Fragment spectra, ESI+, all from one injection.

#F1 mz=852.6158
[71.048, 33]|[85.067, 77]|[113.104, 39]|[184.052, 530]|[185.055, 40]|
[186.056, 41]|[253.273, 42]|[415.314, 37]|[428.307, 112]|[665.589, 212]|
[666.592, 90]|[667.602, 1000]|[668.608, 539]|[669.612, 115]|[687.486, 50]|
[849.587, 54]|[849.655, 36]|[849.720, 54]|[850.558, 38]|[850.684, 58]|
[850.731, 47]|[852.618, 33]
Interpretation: Best ion formula, uncertain: C48H87NO9P+. Retention 9.2 min.
Peak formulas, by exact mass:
  852.618 = C48H87NO9P+ precursor
  667.602 = C45H79O3+ (loss of C3H8NO6P)

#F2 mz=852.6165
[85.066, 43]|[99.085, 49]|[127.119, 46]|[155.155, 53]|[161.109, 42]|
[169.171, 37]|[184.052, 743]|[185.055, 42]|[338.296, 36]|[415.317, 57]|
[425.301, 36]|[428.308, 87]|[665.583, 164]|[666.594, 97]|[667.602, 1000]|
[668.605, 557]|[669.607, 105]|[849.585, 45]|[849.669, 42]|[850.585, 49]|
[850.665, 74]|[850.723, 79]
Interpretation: Best ion formula, uncertain: C48H87NO9P+. Retention 9.3 min.
Peak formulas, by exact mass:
  667.602 = C45H79O3+ (loss of C3H8NO6P)
  666.594 = C41H81NO3P+ (loss of C7H6O6)
  665.583 = C38H82O6P+ (loss of C10H5NO3)

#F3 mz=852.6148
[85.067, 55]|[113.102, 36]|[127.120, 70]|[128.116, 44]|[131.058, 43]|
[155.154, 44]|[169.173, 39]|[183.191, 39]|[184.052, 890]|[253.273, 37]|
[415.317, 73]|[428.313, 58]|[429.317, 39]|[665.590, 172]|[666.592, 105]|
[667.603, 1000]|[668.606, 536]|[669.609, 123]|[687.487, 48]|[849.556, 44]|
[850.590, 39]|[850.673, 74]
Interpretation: Best ion formula, uncertain: C48H87NO9P+. Retention 9.3 min.
Peak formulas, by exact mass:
  667.603 = C45H79O3+ (loss of C3H8NO6P)
  428.313 = C20H47NO6P+

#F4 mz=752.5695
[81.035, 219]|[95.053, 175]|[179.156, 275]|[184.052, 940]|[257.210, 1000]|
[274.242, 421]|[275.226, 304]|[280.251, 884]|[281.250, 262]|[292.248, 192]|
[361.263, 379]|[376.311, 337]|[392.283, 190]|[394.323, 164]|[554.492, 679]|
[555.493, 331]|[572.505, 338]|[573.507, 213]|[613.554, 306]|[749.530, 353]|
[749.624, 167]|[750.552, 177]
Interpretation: A weak lead: HexCer 37:4;O3, C43H77NO9, [M+H]+. Retention 9.4 min.

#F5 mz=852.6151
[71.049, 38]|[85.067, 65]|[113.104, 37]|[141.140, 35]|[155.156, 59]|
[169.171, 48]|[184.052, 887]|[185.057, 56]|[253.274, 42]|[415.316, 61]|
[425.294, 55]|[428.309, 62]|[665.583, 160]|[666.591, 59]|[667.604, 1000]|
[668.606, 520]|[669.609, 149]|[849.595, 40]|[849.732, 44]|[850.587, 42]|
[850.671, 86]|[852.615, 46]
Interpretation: Best ion formula, uncertain: C48H87NO9P+. Retention 9.4 min.
Peak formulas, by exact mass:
  852.615 = C48H87NO9P+ precursor
  667.604 = C45H79O3+ (loss of C3H8NO6P)
  665.583 = C38H82O6P+ (loss of C10H5NO3)

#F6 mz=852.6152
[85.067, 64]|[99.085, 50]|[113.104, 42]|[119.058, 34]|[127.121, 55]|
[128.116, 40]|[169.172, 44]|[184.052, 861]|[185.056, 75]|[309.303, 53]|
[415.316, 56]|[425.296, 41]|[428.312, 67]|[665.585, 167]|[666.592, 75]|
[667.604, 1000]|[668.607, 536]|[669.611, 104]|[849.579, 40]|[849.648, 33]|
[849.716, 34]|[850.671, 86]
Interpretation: Best ion formula, uncertain: C48H87NO9P+. Retention 9.4 min.
Peak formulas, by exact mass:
  667.604 = C45H79O3+ (loss of C3H8NO6P)

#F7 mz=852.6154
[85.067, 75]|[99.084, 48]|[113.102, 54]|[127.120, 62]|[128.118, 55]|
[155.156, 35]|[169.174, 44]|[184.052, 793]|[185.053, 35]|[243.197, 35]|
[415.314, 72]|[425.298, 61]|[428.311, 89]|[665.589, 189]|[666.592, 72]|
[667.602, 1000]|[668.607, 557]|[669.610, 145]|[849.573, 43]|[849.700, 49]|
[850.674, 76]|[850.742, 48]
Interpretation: Best ion formula, uncertain: C48H87NO9P+. Retention 9.4 min.
Peak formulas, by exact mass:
  667.602 = C45H79O3+ (loss of C3H8NO6P)

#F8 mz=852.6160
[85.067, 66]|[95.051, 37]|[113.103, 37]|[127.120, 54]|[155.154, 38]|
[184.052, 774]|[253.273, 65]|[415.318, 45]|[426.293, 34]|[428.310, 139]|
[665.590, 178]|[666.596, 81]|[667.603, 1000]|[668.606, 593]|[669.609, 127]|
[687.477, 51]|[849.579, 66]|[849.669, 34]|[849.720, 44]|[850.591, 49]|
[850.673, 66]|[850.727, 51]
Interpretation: Best ion formula, uncertain: C48H87NO9P+. Retention 9.5 min.
Peak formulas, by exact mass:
  667.603 = C45H79O3+ (loss of C3H8NO6P)

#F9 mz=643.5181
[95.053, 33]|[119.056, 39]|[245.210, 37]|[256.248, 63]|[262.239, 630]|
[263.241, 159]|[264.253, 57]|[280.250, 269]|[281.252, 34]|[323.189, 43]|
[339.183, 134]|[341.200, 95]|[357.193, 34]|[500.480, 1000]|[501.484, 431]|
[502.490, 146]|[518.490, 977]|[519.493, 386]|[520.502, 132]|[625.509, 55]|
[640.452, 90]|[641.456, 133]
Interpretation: Best ion formula, uncertain: C36H72N2O5P+. Another ion of the same compound would help confirm this. Retention 9.5 min.

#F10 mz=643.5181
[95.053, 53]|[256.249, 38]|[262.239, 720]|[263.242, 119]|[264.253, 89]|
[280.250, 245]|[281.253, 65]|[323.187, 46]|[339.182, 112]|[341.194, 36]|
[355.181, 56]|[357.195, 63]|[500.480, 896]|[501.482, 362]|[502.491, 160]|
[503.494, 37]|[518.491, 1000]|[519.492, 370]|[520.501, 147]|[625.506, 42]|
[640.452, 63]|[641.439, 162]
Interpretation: Best ion formula, uncertain: C36H72N2O5P+. Another ion of the same compound would help confirm this. Retention 9.5 min.

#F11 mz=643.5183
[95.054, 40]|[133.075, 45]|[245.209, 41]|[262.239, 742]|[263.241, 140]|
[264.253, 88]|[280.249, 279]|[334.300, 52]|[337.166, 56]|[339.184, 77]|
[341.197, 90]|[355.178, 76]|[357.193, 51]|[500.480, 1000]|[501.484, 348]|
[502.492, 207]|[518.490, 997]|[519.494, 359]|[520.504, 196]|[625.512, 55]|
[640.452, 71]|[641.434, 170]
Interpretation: Best ion formula, uncertain: C36H72N2O5P+. Another ion of the same compound would help confirm this. Retention 9.5 min.

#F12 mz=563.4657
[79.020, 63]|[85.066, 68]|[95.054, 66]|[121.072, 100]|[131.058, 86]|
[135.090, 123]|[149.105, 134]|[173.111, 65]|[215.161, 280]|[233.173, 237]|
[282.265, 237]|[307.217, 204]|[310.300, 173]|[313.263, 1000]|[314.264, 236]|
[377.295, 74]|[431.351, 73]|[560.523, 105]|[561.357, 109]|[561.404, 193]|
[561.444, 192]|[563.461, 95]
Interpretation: No formula scored well. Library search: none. Retention 9.6 min.

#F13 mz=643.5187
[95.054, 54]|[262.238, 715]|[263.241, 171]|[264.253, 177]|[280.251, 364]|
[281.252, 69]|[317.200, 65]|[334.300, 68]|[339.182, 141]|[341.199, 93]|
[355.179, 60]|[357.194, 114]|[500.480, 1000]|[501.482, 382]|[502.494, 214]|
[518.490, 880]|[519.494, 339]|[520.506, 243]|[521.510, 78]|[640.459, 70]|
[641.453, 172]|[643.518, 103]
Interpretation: Best ion formula, uncertain: C36H72N2O5P+. Another ion of the same compound would help confirm this. Retention 9.6 min.

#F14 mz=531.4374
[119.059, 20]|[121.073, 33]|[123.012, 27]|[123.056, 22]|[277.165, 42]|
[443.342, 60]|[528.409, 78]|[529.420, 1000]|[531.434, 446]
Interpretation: Tentative formulas, best first: C29H59N2O6+ 0.38. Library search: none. Retention 9.9 min.

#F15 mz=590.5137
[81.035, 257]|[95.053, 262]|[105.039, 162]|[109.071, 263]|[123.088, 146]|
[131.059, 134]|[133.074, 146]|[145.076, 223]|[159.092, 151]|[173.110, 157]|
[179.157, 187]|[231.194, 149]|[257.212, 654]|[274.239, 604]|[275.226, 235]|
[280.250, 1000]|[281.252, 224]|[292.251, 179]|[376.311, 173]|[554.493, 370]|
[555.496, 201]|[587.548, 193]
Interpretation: By mass alone: 145.076 C9H9N2+. No formula scored well. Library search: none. Retention 10.1 min.

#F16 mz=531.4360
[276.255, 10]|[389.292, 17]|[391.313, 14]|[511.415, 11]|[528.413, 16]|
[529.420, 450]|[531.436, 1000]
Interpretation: Tentative formulas, best first: C29H59N2O6+ 0.17. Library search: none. Retention 10.1 min.

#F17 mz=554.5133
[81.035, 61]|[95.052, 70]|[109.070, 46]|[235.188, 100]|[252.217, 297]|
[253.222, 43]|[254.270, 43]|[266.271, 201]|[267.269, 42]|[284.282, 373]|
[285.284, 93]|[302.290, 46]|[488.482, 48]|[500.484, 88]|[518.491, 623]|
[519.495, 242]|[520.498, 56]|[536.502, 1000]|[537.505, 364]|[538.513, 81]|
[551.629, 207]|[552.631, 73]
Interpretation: Precursor loses H2O to 536.502, 2 H2O to 518.491. No formula scored well. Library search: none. Retention 10.2 min.

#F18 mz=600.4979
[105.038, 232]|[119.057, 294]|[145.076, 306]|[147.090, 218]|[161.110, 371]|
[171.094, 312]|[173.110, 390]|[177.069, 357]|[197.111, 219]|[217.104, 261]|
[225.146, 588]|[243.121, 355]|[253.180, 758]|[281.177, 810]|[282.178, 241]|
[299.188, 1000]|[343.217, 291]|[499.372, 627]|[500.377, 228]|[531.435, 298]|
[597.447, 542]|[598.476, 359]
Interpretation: By mass alone: 145.076 C9H9N2+. No formula scored well. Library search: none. Retention 10.3 min.

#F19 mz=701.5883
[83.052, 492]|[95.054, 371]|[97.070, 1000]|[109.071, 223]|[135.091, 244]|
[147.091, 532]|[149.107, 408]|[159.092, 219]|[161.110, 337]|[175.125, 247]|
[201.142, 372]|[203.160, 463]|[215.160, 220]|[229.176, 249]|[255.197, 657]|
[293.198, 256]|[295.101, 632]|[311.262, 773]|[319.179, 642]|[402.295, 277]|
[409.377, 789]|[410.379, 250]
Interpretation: By mass alone: 135.091 C8H11N2+. No formula scored well. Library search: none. Retention 10.7 min.

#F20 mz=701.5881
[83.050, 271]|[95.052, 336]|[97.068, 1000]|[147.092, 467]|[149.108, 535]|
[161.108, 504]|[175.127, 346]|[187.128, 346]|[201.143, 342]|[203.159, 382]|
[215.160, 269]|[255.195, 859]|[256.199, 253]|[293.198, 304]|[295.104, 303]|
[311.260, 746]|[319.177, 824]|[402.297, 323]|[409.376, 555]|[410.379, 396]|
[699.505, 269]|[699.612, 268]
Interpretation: By mass alone: 149.108 C9H13N2+. No formula scored well. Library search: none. Retention 10.7 min.

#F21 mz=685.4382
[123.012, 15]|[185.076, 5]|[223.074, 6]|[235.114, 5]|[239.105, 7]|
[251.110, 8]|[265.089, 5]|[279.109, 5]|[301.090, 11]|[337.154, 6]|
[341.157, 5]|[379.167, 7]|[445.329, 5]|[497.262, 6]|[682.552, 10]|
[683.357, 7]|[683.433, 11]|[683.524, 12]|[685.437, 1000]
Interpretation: Best ion formula, uncertain: C42H63NaO4P+. Another ion of the same compound would help confirm this. Retention 11.0 min.

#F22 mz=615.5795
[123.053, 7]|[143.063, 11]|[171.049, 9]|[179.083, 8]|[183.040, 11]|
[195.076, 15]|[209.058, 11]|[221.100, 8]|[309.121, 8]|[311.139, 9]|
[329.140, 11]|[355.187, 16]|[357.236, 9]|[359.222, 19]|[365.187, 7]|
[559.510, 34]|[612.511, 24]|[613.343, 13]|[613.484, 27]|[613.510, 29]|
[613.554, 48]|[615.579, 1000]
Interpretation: Reads as inorganic or metal-containing ion. This scan alone may not settle the call. Retention 11.1 min.

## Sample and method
Species: Lobophytum sp.
MS platform: maXis
This injection: material: soft coral extract
Study: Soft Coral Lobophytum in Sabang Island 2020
Tags: Soft Coral, Diterpene, Cembranoids
